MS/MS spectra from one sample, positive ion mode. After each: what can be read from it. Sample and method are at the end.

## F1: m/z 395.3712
abundant, >20%: 159.119 [C12H15+]; 145.102 [C11H13+]; 395.371 [precursor]; 147.118 [C11H15+]; 133.102 [C10H13+]; 131.086 [C10H11+]; 95.085; 173.134 [C13H17+]; 161.134 [C12H17+]; 157.103 [C12H13+]
Result: Ion formula probably C29H47+. Class: Steroids and steroid derivatives. RT = 555 s.
Structure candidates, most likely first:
19% Ikshusterol, CCC(CCC(C)C1CCC2C3C(O)C=C4CC(O)CCC4(C)C3CCC12C)C(C)C as [M+H-2H2O]+
4% Stigmast-4-ene-3,6-diol, CCC(CCC(C)C1CCC2C3CC(O)C4=CC(O)CCC4(C)C3CCC12C)C(C)C as [M+H-2H2O]+
4% CCC(CCC(C)C1CCC2C3C=CC4=CC=CCC4(C)C3CCC12C)C(C)C as [M+H]+
73% something else

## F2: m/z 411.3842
abundant, >20%: 109.101 [C8H13+]; 395.370; 159.117 [C12H15+]; 95.086 [C7H11+]; 173.134 [C13H17+]
less abundant, 5-20%: 161.133 [C12H17+]; 213.164; 145.102 [C11H13+]; 133.102 [C10H13+]; 175.114
Result: Likely formula C26H50O3 ([M+H]+, ion C26H51O3+). A better scan would help confirm this. RT = 558 s

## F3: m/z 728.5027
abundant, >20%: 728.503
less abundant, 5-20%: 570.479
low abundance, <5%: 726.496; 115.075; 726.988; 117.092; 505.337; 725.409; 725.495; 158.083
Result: Low-mass fragments fit 158.083 C7H12NO3+. RT = 560 s

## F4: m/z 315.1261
abundant, >20%: 149.061 [C9H9O2+]; 105.033 [C7H5O+]
less abundant, 5-20%: 150.064
Result: [M+H]+ of C18H18O5; probably Diethylene glycol dibenzoate, O=C(OCCOCCOC(=O)c1ccccc1)c1ccccc1 or a near isomer. RT = 561 s.
Structure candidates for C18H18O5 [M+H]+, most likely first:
42% Diethylene glycol dibenzoate, O=C(OCCOCCOC(=O)c1ccccc1)c1ccccc1
58% something else

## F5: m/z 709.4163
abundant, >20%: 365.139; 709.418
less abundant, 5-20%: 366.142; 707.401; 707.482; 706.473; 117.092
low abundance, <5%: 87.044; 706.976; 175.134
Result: Tentative formulas, best first: C45H57O7+ 0.11. RT = 561 s

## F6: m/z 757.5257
abundant, >20%: 757.525 [precursor]
less abundant, 5-20%: 184.075
low abundance, <5%: 389.256; 447.298; 505.337 [C23H51N2NaO6P+]; 117.091 [C6H13O2+]; 563.382; 621.427; 175.134 [C9H19O3+]; 679.464
Result: Ion formula probably C42H75N2NaO6P+. This ion alone may not settle the call. RT = 563 s

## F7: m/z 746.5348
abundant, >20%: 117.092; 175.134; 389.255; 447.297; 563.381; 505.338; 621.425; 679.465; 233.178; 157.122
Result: No confident match or formula. RT = 563 s

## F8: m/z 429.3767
abundant, >20%: 429.376 [precursor]; 411.366 [C29H47O+]
less abundant, 5-20%: 175.113 [C12H15O+]; 393.356 [C29H45+]; 159.119 [C12H15+]; 95.085 [C7H11+]; 147.118 [C11H15+]; 412.368; 157.103 [C12H13+]; 109.101 [C8H13+]
Result: Tentatively CCC(CCC(C)C1CCC2C3C(=O)C=C4CC(O)CCC4(C)C3CCC12C)C(C)C or a related isomer (C29H48O2, [M+H]+). Class: Steroids and steroid derivatives. RT = 565 s.
Structure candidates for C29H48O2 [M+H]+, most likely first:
24% CCC(CCC(C)C1CCC2C3C(=O)C=C4CC(O)CCC4(C)C3CCC12C)C(C)C
10% 6alpha-hydroxystigmast-4-en-3-one, CCC(CCC(C)C1CCC2C3CC(O)C4=CC(=O)CCC4(C)C3CCC12C)C(C)C
5% CCC(CCC(C)C1CCC2C3C(C=O)=C4CC(O)CCC4(C)C3CCC12C)C(C)C
61% something else

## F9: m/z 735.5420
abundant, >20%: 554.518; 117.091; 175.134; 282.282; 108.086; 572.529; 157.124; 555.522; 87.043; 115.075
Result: Low-mass fragments fit 157.124 C9H17O2+, 87.043 C4H7O2+. RT = 566 s

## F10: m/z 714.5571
abundant, >20%: 262.256 [C18H32N+]
less abundant, 5-20%: 516.483 [C34H62NO2+]; 263.259; 534.493 [C34H64NO3+]; 280.265 [C18H34NO+]; 250.255 [C17H32N+]; 272.260 [C16H34NO2+]; 517.485; 696.547 [C40H74NO8+]; 535.495
Result: Tentatively the lipid HexCer 34:2;O3 (C40H75NO9, [M+H]+). RT = 570 s

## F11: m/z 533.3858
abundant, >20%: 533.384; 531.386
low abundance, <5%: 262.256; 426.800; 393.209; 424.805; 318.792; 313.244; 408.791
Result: Ion formula probably C30H54NaO6+. This ion alone may not settle the call. RT = 570 s

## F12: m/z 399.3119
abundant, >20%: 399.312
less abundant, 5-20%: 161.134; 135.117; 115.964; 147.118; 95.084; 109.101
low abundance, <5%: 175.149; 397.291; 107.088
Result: Low-mass fragments fit 161.134 C12H17+, 147.118 C11H15+, 109.101 C8H13+. RT = 572 s

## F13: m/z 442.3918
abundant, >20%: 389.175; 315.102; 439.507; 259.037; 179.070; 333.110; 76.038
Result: Ion formula probably C26H52NO4+. A better scan would help confirm this. Much of the strong signal is not assigned to this ion. RT = 574 s

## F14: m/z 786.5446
abundant, >20%: 786.545 [precursor]
low abundance, <5%: 505.339; 447.295; 117.091 [C6H13O2+]; 563.380; 389.254; 621.424 [C34H63NaO6P+]; 186.125 [C11H17NNa+]; 679.465 [C38H66NO7P+•]; 175.134 [C9H19O3+]
Result: Ion formula probably C44H78NNaO7P+. This ion alone may not settle the call. RT = 576 s

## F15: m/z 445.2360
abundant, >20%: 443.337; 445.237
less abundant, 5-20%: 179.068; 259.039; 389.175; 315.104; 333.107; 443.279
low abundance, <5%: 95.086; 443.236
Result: Ion formula probably C20H39NaO7P+. This ion alone may not settle the call. Much of the strong signal is not assigned to this ion. RT = 581 s

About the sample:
Organism or sample type: Homo sapiens
MS platform: maXis
Preparation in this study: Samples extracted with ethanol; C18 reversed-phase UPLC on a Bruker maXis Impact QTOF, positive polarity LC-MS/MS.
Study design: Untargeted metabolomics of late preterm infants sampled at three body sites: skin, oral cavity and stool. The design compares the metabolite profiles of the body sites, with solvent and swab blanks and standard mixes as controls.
Method: C18 RP-UPLC maXis Impact positive mode
Material: feces
Clinical group: healthy late preterm infant
